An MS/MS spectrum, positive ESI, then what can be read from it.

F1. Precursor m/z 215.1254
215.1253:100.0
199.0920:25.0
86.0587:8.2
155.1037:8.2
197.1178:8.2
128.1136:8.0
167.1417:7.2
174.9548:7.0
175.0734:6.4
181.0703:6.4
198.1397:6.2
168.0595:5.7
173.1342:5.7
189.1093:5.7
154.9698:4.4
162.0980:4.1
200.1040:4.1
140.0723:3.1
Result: Tentative composition C11H19O4+. A better scan would help confirm this. RT = 2.2 min

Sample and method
Organism or sample type: Homo sapiens
MS platform: maXis
Study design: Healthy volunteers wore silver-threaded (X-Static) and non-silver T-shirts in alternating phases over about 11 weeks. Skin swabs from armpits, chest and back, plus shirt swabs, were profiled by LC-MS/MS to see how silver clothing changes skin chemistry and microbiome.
Sample metadata: time: Week 10; method: reverse phase C18, positive ESI, Maxis Impact II; clinical group: healthy; material: skin swab, armpit
Study: Lululemon clothes study
